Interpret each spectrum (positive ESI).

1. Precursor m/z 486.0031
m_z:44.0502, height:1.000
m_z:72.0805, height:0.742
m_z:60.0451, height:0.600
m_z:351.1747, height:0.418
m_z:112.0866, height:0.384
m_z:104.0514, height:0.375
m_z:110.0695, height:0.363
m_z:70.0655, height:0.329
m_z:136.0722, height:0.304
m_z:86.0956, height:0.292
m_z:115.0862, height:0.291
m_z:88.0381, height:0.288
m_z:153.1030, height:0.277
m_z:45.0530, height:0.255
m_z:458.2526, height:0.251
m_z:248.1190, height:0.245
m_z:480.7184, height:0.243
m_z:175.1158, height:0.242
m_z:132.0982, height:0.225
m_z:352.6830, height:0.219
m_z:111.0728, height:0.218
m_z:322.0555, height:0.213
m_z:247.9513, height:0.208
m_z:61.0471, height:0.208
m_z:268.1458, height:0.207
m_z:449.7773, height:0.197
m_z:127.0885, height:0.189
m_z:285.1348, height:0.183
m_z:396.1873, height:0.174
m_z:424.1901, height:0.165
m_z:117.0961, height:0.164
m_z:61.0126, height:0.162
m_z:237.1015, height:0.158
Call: Small ions: 153.1030 C8H13N2O+, 115.0862 C5H11N2O+, 88.0381 C3H6NO2+, 86.0956 C5H12N+, 72.0805 C4H10N+, 70.0655 C4H8N+, 60.0451 C2H6NO+, 44.0502 C2H6N+. Often a marker: 86.0956 (leucine or isoleucine immonium), 70.0655 (proline immonium); isomers are possible.

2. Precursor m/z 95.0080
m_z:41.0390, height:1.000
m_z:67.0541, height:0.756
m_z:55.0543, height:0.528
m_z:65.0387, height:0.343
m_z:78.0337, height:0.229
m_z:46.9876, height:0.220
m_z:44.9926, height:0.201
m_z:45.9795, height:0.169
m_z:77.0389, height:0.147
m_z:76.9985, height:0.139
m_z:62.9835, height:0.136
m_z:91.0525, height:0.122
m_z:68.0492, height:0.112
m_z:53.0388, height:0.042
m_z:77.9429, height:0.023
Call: Neutral losses: H2O to 76.9985.

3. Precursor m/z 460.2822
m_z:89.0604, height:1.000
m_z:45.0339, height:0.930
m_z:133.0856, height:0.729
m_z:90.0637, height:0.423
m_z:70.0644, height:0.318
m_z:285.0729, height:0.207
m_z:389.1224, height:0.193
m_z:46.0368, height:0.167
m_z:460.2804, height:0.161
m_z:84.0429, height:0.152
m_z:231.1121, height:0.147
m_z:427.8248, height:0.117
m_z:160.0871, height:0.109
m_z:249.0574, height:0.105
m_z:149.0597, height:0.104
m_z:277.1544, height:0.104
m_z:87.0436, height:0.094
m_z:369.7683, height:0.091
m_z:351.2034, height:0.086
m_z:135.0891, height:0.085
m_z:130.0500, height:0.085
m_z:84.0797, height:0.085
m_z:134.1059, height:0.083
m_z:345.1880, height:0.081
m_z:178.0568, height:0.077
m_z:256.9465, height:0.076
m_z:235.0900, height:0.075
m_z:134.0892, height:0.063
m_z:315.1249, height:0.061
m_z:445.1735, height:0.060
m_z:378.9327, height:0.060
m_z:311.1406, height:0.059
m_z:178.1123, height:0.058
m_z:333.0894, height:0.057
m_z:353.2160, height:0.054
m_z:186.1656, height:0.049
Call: Small ions: 130.0500 C5H8NO3+, 89.0604 C4H9O2+, 87.0436 C4H7O2+, 84.0797 C5H10N+, 70.0644 C4H8N+, 45.0339 C2H5O+. Often a marker: 89.0604 (polyethylene glycol unit), 70.0644 (proline immonium); isomers are possible.

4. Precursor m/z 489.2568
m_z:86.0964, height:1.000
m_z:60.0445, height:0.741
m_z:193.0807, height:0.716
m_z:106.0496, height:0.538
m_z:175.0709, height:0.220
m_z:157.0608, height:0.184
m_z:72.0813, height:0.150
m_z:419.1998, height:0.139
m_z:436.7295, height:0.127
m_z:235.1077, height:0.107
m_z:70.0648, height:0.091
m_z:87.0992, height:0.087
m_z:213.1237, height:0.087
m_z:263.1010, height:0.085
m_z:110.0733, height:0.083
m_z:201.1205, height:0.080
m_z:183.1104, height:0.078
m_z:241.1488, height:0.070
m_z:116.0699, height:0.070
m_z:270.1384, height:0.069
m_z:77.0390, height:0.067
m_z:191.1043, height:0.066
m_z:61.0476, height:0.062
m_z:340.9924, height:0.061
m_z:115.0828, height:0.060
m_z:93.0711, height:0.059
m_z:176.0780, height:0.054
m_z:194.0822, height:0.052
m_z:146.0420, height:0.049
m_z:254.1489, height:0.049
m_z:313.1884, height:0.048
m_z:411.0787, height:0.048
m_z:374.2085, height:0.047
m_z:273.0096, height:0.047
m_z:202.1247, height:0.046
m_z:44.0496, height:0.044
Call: Small ions: 116.0699 C5H10NO2+, 106.0496 C3H8NO3+, 86.0964 C5H12N+, 77.0390 C6H5+, 72.0813 C4H10N+, 70.0648 C4H8N+, 60.0445 C2H6NO+. Often a marker: 86.0964 (leucine or isoleucine immonium); isomers are possible.

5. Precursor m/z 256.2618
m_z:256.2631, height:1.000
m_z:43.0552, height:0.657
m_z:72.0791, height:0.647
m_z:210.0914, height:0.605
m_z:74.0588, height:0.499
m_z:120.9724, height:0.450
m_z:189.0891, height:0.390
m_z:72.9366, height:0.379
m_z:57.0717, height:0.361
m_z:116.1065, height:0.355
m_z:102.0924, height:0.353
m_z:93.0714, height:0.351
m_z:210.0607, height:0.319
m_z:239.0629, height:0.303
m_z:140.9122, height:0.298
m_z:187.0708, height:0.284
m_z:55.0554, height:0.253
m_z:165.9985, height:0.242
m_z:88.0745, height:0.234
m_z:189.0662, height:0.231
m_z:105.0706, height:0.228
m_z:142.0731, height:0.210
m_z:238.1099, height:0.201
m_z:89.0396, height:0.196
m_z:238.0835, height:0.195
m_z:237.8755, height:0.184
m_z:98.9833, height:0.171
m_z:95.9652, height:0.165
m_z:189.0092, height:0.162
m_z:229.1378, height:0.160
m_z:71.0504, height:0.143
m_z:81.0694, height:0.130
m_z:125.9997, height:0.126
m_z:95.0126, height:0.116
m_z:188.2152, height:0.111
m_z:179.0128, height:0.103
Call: Small ions: 88.0745 C4H10NO+, 74.0588 C3H8NO+, 55.0554 C4H7+, 43.0552 C3H7+.

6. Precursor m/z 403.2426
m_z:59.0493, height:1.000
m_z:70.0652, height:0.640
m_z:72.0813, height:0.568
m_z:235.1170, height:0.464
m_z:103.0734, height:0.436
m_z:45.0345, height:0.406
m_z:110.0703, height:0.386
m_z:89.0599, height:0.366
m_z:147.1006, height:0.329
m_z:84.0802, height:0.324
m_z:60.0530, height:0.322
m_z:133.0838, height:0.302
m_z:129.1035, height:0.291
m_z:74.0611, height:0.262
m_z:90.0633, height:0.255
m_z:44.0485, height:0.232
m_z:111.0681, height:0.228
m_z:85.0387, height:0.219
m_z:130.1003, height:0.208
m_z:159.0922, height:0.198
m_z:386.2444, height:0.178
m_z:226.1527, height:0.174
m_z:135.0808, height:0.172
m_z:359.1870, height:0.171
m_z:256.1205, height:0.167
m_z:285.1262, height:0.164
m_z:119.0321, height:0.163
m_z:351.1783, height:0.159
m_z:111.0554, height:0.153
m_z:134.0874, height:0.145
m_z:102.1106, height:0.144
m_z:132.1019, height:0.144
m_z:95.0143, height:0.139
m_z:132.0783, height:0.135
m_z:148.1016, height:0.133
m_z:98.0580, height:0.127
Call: Small ions: 135.0808 C9H11O+, 111.0554 C5H7N2O+, 89.0599 C4H9O2+, 85.0387 C3H5N2O+, 84.0802 C5H10N+, 74.0611 C3H8NO+, 72.0813 C4H10N+, 70.0652 C4H8N+, 59.0493 C3H7O+, 45.0345 C2H5O+, 44.0485 C2H6N+. Often a marker: 89.0599 (polyethylene glycol unit), 84.0802 (lysine or pipecolate immonium), 70.0652 (proline immonium); isomers are possible.

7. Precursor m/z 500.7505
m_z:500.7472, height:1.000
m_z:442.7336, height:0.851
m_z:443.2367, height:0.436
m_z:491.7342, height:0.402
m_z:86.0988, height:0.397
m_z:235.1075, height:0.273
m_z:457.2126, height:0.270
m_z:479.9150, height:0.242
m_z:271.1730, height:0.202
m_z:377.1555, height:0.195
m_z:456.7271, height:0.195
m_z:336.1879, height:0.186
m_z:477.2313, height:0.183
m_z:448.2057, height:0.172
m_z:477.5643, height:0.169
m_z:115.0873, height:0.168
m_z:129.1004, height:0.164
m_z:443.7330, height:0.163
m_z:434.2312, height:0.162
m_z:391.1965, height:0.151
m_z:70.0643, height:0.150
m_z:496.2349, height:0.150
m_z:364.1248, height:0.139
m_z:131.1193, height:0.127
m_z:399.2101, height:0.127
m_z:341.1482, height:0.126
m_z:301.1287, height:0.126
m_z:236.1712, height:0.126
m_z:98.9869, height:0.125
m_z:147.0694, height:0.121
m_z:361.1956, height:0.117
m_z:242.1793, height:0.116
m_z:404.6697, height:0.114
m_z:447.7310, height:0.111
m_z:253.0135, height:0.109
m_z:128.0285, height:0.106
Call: Small ions: 115.0873 C5H11N2O+, 70.0643 C4H8N+. Often a marker: 70.0643 (proline immonium); isomers are possible.

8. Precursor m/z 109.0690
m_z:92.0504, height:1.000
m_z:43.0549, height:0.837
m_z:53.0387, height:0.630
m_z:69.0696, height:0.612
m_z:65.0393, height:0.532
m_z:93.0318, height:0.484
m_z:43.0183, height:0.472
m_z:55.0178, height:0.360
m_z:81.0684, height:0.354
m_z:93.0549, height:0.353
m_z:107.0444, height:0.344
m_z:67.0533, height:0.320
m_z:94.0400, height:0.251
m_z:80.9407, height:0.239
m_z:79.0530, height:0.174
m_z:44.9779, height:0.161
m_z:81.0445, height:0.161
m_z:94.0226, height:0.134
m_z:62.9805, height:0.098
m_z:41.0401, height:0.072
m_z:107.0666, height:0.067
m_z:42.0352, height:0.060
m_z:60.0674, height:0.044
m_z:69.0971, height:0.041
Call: No annotation.

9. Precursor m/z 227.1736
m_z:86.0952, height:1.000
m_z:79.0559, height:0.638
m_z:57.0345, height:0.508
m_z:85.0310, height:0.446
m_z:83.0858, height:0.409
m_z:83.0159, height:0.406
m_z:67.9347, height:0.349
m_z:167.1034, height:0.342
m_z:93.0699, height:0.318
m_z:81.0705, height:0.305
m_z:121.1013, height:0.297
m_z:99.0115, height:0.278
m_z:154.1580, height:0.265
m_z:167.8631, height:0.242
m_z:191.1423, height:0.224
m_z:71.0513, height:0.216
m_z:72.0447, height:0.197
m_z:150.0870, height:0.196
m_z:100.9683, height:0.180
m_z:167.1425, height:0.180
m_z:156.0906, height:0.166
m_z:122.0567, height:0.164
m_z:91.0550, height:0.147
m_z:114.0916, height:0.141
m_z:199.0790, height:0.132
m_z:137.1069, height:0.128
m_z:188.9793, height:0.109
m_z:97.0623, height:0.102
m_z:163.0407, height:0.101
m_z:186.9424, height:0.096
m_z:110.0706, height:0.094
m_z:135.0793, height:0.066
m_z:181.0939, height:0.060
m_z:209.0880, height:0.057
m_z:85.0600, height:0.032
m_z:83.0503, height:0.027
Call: Small ions: 154.1580 C10H20N+, 137.1069 C8H13N2+, 121.1013 C9H13+, 93.0699 C7H9+, 86.0952 C5H12N+. Often a marker: 86.0952 (leucine or isoleucine immonium); isomers are possible.

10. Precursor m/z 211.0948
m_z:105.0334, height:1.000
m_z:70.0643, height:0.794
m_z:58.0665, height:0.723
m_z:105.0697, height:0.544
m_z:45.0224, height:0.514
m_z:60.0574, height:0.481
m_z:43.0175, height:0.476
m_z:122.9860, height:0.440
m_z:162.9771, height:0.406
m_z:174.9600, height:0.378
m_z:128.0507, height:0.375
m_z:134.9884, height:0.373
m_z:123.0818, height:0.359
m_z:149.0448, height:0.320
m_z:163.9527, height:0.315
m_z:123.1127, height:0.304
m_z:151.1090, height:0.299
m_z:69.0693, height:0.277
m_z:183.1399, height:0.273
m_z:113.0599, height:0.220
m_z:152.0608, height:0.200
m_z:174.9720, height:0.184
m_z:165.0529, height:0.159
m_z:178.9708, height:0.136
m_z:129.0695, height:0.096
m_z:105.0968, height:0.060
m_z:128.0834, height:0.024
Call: Neutral losses: C2H6O to 165.0529. Small ions: 105.0697 C8H9+, 70.0643 C4H8N+, 69.0693 C5H9+, 43.0175 C2H3O+. Often a marker: 70.0643 (proline immonium); isomers are possible.

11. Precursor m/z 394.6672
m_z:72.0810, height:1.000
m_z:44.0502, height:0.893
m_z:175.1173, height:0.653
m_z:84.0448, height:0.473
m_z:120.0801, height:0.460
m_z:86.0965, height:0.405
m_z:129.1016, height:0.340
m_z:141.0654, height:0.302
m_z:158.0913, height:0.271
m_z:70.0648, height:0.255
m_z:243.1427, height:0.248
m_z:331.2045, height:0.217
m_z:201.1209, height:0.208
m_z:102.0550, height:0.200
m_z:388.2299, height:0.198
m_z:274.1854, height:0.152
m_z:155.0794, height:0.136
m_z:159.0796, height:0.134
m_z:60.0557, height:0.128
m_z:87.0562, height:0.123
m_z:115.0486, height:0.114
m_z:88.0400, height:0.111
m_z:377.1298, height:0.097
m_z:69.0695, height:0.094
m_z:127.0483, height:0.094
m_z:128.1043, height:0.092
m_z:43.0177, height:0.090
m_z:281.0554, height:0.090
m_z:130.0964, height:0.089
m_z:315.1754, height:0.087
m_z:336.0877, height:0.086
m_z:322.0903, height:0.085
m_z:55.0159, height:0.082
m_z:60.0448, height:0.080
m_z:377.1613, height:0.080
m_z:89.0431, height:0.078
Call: Small ions: 141.0654 C6H9N2O2+, 130.0964 C5H12N3O+, 120.0801 C8H10N+, 102.0550 C4H8NO2+, 88.0400 C3H6NO2+, 87.0562 C3H7N2O+, 86.0965 C5H12N+, 84.0448 C4H6NO+, 72.0810 C4H10N+, 70.0648 C4H8N+, 69.0695 C5H9+, 60.0448 C2H6NO+, 44.0502 C2H6N+, 43.0177 C2H3O+. Often a marker: 120.0801 (phenylalanine immonium), 86.0965 (leucine or isoleucine immonium), 84.0448 (glutamate or glutamine fragment); isomers are possible.

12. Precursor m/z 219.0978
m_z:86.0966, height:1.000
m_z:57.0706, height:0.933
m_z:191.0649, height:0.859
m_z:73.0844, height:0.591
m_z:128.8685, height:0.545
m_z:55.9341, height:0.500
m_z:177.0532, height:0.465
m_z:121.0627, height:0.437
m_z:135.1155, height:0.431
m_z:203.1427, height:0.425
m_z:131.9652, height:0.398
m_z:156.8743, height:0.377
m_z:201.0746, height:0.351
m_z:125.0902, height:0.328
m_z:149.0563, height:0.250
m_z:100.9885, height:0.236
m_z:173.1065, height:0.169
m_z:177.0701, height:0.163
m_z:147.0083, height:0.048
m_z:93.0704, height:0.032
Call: Small ions: 86.0966 C5H12N+, 57.0706 C4H9+. Often a marker: 86.0966 (leucine or isoleucine immonium); isomers are possible.

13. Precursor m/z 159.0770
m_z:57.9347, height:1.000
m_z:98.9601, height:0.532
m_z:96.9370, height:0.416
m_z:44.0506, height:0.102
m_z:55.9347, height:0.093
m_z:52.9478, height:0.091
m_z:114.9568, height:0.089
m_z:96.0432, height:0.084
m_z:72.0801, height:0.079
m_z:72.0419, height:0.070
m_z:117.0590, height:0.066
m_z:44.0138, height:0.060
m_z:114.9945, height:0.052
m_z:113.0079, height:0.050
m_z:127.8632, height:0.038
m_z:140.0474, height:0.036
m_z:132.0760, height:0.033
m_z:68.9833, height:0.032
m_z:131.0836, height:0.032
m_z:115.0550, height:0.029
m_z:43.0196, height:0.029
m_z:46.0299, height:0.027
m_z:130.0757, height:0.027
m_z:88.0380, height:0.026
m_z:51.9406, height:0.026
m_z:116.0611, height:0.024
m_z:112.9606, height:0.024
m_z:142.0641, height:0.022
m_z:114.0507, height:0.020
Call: Small ions: 72.0801 C4H10N+, 44.0506 C2H6N+.

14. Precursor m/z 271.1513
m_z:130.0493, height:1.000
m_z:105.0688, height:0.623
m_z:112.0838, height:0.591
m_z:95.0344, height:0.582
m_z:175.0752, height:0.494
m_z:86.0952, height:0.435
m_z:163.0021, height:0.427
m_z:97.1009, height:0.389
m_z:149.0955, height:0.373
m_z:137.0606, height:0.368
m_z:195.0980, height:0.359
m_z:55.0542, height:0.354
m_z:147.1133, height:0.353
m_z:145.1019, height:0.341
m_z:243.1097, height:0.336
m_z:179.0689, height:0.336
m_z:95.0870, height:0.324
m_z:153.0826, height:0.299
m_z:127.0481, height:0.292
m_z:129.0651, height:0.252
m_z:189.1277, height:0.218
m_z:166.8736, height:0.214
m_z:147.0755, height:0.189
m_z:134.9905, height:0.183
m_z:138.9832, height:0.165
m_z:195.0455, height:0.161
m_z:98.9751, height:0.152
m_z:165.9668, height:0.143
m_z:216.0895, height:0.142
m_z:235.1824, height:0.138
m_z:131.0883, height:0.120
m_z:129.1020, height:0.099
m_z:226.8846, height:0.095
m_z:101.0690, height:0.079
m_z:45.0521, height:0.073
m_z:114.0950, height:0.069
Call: Small ions: 145.1019 C11H13+, 97.1009 C7H13+, 95.0344 C3H3N4+, 86.0952 C5H12N+, 55.0542 C4H7+. Often a marker: 86.0952 (leucine or isoleucine immonium); isomers are possible.

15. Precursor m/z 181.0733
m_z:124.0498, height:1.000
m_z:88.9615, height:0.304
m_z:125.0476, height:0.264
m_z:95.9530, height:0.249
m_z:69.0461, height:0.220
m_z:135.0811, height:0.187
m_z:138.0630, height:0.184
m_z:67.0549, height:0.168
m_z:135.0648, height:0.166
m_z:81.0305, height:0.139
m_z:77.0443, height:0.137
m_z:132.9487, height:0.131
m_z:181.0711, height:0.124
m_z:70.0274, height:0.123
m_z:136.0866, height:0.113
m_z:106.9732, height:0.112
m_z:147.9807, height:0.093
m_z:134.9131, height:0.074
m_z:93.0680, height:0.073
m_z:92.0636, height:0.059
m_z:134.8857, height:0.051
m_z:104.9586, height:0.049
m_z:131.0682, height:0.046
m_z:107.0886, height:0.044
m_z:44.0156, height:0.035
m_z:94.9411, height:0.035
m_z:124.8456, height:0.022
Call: Small ions: 135.0811 C9H11O+.

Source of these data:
Species: Homo sapiens
Instrument: 6545 Q-TOF LC/MS
Dataset: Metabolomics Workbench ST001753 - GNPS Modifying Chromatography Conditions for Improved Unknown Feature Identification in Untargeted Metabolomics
